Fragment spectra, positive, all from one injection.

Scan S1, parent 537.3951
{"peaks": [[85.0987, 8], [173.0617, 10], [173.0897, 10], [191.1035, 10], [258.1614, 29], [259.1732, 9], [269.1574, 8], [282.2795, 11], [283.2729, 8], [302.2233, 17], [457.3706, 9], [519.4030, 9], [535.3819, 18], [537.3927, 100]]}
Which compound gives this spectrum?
Tentative composition C33H54NaO4+. Another ion of the same compound would help confirm this. Observed at 12.0 min.

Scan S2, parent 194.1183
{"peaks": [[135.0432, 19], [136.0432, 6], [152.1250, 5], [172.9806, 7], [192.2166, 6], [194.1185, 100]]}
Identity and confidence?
Tentative composition C11H16NO2+. Observed at 11.9 min.

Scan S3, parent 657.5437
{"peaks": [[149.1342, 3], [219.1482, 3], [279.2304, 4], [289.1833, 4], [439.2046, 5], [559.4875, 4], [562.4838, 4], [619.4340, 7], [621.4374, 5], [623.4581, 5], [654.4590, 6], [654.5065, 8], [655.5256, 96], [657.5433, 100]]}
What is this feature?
Tentative composition C40H74NaO5+. This scan alone may not settle the call. Observed at 11.6 min.

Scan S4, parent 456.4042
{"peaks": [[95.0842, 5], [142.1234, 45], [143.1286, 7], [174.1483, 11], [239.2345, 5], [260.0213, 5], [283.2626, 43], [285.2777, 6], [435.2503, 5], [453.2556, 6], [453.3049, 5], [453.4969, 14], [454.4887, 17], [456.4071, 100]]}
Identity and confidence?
Tentative composition C27H54NO4+. Observed at 12.0 min.
Assigned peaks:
- 95.0842 C7H11+
- 142.1234 C8H16NO+
- 174.1483 C9H20NO2+
- 283.2626 C18H35O2+ (loss of C9H19NO2)
- 285.2777 C18H37O2+ (loss of C9H17NO2)
- 456.4071 C27H54NO4+ precursor

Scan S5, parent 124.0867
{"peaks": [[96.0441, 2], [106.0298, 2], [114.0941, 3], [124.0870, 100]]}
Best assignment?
Tentative composition C6H10N3+. This scan alone may not settle the call. Observed at 11.7 min.

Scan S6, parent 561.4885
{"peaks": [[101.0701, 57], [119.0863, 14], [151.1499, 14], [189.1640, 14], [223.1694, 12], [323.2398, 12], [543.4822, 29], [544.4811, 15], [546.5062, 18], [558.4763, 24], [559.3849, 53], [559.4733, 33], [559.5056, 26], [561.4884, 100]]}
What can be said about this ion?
Tentative composition C36H65O4+. This scan alone may not settle the call. Observed at 11.9 min.

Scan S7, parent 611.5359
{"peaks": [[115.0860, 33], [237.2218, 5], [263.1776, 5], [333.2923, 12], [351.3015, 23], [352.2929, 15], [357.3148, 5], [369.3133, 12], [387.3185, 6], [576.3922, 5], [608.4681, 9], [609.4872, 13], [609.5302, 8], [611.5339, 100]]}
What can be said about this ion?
Tentatively NAOrn 15:0/16:0, CCCCCCCCCCCCCCC(=O)OC(CCCCCCCC)CCCCCCC(=O)NC(CCCN)C(=O)O or a related isomer (C36H70N2O5, [M+H]+). Observed at 11.7 min.
Assigned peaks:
- 115.0860 C5H11N2O+
- 237.2218 C16H29O+
- 333.2923 C21H37N2O+
- 351.3015 C21H39N2O2+
- 357.3148 C20H41N2O3+
- 369.3133 C21H41N2O3+
- 387.3185 C21H43N2O4+
- 611.5339 C36H71N2O5+ precursor

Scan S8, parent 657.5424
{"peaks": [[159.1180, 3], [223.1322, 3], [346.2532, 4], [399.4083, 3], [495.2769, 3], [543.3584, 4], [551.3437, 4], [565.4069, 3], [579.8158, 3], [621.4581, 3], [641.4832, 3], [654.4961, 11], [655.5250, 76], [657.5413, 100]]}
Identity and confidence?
Tentative composition C40H74NaO5+. This scan alone may not settle the call. Observed at 11.8 min.

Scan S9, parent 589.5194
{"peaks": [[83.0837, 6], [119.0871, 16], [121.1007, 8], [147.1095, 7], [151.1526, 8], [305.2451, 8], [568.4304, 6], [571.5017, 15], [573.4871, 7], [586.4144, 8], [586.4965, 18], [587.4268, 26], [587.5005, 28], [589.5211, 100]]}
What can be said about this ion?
No confident match or formula. Observed at 11.7 min.

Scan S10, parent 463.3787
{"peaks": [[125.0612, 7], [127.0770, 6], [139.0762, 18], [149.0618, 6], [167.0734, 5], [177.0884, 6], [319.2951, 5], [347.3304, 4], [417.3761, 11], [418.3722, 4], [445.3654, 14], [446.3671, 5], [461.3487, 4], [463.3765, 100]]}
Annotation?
Tentative composition C29H51O4+. Observed at 11.8 min.

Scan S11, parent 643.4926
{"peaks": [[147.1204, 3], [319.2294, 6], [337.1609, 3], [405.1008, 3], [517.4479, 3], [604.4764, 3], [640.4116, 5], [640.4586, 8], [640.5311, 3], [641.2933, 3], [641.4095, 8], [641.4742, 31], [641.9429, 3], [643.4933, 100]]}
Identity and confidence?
Tentative composition C38H68NaO6+. This scan alone may not settle the call. Observed at 11.6 min.

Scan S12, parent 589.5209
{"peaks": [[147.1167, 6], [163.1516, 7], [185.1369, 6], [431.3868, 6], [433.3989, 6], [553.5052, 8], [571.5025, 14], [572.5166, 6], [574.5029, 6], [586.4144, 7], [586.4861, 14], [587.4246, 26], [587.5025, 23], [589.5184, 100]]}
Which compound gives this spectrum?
Tentative composition C38H69O4+. This scan alone may not settle the call. Observed at 11.6 min.

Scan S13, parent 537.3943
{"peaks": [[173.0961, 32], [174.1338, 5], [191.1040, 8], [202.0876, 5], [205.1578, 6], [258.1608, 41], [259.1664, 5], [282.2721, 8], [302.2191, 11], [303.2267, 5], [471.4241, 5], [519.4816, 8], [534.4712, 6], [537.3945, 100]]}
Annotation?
Tentative composition C33H54NaO4+. Another ion of the same compound would help confirm this. Observed at 11.9 min.
Assigned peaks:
- 173.0961 C12H13O+
- 191.1040 C10H16NaO2+
- 303.2267 C18H32NaO2+
- 537.3945 C33H54NaO4+ precursor

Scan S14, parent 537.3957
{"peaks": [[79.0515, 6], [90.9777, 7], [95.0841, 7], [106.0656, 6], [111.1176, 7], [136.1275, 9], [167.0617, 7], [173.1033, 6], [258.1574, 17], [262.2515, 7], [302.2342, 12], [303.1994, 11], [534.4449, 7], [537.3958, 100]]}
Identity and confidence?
Tentative composition C33H54NaO4+. Another ion of the same compound would help confirm this. Observed at 12.0 min.

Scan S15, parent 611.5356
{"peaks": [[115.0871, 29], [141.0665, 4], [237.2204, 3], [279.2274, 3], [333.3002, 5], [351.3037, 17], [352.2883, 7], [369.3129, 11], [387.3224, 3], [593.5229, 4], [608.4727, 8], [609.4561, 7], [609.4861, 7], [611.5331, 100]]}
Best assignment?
Likely NAOrn 15:0/16:0, CCCCCCCCCCCCCCC(=O)OC(CCCCCCCC)CCCCCCC(=O)NC(CCCN)C(=O)O or a close isomer (C36H70N2O5, [M+H]+). Likely class: Carboxylic acids and derivatives. Observed at 11.8 min.
Ranked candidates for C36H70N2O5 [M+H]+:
- NAOrn 15:0/16:0, CCCCCCCCCCCCCCC(=O)OC(CCCCCCCC)CCCCCCC(=O)NC(CCCN)C(=O)O (0.20)
- 5-amino-2-(7-henicosanoyloxydecanoylamino)pentanoic acid, CCCCCCCCCCCCCCCCCCCCC(=O)OC(CCC)CCCCCC(=O)NC(CCCN)C(=O)O (0.06)
- CCCCCCCCCCCCCC(=O)OC(CCCCCCCC)CCCCCCCC(=O)NC(CCCN)C(=O)O (0.04)
- 5-amino-2-(7-icosanoyloxyundecanoylamino)pentanoic acid, CCCCCCCCCCCCCCCCCCCC(=O)OC(CCCC)CCCCCC(=O)NC(CCCN)C(=O)O (0.03)
- not listed (0.67)
Assigned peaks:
- 115.0871 C5H11N2O+
- 141.0665 C6H9N2O2+
- 237.2204 C16H29O+
- 279.2274 C13H31N2O4+
- 333.3002 C19H41O4+
- 351.3037 C21H39N2O2+
- 352.2883 C21H38NO3+
- 369.3129 C21H41N2O3+
- 387.3224 C21H43N2O4+
- 593.5229 C36H69N2O4+ (loss of H2O)
- 611.5331 C36H71N2O5+ precursor

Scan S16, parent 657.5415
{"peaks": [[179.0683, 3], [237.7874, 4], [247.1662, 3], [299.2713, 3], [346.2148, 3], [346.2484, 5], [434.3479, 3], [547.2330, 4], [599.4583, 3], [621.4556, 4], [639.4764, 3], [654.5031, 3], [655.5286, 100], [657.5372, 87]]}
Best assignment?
Tentative composition C40H74NaO5+. This scan alone may not settle the call. Observed at 11.9 min.

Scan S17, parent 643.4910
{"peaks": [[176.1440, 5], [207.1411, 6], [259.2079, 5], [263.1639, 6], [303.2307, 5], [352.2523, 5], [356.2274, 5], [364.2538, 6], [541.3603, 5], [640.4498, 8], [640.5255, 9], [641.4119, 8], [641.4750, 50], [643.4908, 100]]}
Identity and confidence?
Tentative composition C38H68NaO6+. This scan alone may not settle the call. Observed at 11.6 min.

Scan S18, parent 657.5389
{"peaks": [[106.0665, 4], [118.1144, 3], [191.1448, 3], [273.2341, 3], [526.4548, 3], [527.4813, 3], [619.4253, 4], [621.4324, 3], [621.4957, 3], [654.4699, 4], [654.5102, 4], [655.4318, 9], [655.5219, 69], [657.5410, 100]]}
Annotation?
Tentative composition C40H74NaO5+. This scan alone may not settle the call. Observed at 11.7 min.

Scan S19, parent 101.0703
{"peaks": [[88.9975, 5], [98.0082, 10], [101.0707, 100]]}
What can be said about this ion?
Composition C4H9N2O+; not identified further. This scan alone may not settle the call. Observed at 11.8 min.

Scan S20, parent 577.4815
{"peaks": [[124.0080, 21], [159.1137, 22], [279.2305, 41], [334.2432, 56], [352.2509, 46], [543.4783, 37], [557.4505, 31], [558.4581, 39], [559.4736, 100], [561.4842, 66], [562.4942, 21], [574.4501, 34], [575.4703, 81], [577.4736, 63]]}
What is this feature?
Losses from the precursor: H2O to 559.4736. Tentative formulas, best first: C34H66NaO5+ (63% of fragment height). Observed at 11.7 min.

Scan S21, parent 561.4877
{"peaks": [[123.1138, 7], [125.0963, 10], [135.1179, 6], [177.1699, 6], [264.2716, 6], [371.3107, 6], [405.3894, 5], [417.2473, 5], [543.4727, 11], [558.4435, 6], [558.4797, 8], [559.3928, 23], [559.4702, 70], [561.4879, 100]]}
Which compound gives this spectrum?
Tentative composition C36H65O4+. Observed at 11.6 min.

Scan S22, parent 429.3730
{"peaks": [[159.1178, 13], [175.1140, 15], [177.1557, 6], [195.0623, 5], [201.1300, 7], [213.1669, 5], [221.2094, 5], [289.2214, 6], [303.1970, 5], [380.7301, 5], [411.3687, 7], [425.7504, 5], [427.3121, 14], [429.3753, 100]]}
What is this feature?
Tentative composition C29H49O2+. Observed at 11.8 min.

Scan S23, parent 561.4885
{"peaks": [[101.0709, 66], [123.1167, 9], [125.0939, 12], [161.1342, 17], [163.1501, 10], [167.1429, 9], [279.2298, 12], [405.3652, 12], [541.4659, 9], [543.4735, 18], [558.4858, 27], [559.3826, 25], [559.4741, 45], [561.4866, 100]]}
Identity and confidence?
Tentative composition C36H65O4+. This scan alone may not settle the call. Observed at 11.9 min.

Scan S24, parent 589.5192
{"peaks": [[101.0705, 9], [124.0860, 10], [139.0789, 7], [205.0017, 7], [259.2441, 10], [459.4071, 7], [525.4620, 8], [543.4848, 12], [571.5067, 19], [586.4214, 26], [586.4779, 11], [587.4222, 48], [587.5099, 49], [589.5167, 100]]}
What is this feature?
Tentative composition C38H69O4+. Observed at 11.9 min.

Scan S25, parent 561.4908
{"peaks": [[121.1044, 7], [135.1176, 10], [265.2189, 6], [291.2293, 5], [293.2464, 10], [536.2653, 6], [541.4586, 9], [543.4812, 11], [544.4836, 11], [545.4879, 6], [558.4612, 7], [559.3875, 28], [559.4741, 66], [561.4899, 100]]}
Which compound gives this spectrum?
Tentative composition C36H65O4+. This scan alone may not settle the call. Observed at 11.7 min.

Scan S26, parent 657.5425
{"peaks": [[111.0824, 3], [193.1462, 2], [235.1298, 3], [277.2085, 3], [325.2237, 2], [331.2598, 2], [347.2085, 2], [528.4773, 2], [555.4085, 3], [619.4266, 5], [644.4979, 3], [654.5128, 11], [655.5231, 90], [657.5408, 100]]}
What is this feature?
Tentative composition C40H74NaO5+. This scan alone may not settle the call. Observed at 11.9 min.

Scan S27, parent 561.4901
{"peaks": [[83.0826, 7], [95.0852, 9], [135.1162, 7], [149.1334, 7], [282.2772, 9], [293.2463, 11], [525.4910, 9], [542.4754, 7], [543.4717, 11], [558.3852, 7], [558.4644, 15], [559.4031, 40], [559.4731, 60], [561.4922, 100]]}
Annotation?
Tentative composition C36H65O4+. This scan alone may not settle the call. Observed at 11.7 min.

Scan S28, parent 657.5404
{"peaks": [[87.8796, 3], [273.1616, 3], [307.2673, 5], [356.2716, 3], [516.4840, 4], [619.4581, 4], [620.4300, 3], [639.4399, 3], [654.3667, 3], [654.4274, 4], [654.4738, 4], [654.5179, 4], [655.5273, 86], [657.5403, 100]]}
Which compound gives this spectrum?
Tentative composition C40H74NaO5+. This scan alone may not settle the call. Observed at 11.6 min.

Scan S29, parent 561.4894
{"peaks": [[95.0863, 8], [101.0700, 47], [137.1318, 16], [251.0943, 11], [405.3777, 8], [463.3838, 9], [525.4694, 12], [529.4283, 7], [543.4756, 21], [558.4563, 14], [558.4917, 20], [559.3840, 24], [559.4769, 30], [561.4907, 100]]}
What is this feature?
Tentative composition C36H65O4+. Observed at 11.8 min.

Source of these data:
Species: Mus musculus
MS platform: maXis
Antibiotics: none
Treatment: high-fat diet
Health: NASH, HCC, CD8KO
Material: feces
Time: 11 months
Method: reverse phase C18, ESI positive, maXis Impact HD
Strain: C57Bl/6
Genotype: Cd8a knockout
Extract: ethanol-water (9:1)
Dataset: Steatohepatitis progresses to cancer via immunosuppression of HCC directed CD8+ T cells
